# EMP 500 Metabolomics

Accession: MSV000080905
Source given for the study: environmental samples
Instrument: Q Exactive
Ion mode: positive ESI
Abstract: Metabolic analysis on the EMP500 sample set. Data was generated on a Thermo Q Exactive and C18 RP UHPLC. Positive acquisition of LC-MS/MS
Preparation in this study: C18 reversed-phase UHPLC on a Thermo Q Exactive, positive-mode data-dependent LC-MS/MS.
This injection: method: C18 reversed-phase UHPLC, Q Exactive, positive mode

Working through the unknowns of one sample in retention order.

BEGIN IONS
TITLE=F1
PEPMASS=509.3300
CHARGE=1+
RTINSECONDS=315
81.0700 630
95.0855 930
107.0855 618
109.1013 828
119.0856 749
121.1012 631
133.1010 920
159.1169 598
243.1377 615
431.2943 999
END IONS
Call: Low-mass fragments fit 119.0856 C9H11+, 109.1013 C8H13+, 107.0855 C8H11+, 95.0855 C7H11+, 81.0700 C6H9+.

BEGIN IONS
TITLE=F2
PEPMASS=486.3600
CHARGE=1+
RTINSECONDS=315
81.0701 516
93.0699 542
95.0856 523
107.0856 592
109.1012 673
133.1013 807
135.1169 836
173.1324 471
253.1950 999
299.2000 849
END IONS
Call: Tentative composition C30H48NO4+. This ion alone may not settle the call. (p = 0.52).
Annotated peaks: 81.0701 C6H9+ | 93.0699 C7H9+ | 95.0856 C7H11+ | 107.0856 C8H11+ | 109.1012 C8H13+ | 135.1169 C10H15+ | 173.1324 C13H17+ | 253.1950 C19H25+ | 299.2000 C20H27O2+

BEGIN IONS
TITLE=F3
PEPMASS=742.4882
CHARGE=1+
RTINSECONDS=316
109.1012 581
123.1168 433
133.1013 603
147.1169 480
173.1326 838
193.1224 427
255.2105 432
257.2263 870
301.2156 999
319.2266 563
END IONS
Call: Low-mass fragments fit 173.1326 C13H17+, 123.1168 C9H15+, 109.1012 C8H13+. Tentative formulas, best first: C43H68NO9+ (score 0.47, explains 100%).

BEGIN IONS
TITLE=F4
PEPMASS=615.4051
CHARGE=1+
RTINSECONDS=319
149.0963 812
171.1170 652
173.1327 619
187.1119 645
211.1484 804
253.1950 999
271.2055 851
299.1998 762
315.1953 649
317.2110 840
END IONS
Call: Tentative composition C40H55O5+. This ion alone may not settle the call. (p = 0.53).
Annotated peaks: 149.0963 C10H13O+ | 171.1170 C13H15+ | 173.1327 C13H17+ | 187.1119 C13H15O+ | 211.1484 C16H19+ | 253.1950 C19H25+ | 271.2055 C19H27O+ | 299.1998 C20H27O2+ | 315.1953 C20H27O3+ | 317.2110 C20H29O3+

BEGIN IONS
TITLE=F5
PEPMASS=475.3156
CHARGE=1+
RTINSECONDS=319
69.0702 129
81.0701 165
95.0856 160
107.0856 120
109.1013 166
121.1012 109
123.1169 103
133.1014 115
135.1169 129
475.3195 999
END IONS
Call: Ion C30H44NaO3+, likely [M+Na]+ of C30H44O3; structure open. This ion alone may not settle the call. (p = 0.88).
Annotated peaks: 69.0702 C5H9+ | 81.0701 C6H9+ | 95.0856 C7H11+ | 107.0856 C8H11+ | 109.1013 C8H13+ | 123.1169 C9H15+ | 135.1169 C10H15+ | 475.3195 C30H44NaO3+ precursor

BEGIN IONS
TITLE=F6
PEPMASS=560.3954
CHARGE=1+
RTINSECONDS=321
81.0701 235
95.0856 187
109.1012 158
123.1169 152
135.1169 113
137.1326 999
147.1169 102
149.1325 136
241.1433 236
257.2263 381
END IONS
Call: Tentative composition C33H54NO6+. (p = 0.61).
Annotated peaks: 81.0701 C6H9+ | 95.0856 C7H11+ | 109.1012 C8H13+ | 123.1169 C9H15+ | 135.1169 C10H15+ | 137.1326 C10H17+ | 149.1325 C11H17+ | 241.1433 C13H21O4+ | 257.2263 C19H29+

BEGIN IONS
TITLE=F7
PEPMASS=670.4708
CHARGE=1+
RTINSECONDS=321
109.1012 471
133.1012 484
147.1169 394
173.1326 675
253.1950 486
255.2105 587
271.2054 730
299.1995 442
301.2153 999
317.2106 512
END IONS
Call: Ion C40H64NO7+, likely [M+NH4]+ of C40H60O7; structure open. (p = 0.85).
Annotated peaks: 109.1012 C8H13+ | 173.1326 C13H17+ | 253.1950 C19H25+ | 255.2105 C19H27+ | 271.2054 C19H27O+ | 299.1995 C20H27O2+ | 301.2153 C20H29O2+ | 317.2106 C20H29O3+

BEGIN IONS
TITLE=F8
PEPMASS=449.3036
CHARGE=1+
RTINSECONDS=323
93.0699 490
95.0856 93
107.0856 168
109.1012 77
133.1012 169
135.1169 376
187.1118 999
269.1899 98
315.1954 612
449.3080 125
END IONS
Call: Tentative composition C28H42NaO3+. This ion alone may not settle the call. (p = 0.70).
Annotated peaks: 93.0699 C7H9+ | 95.0856 C7H11+ | 107.0856 C8H11+ | 109.1012 C8H13+ | 135.1169 C10H15+ | 187.1118 C13H15O+ | 269.1899 C19H25O+ | 315.1954 C20H27O3+ | 449.3080 C28H42NaO3+ precursor
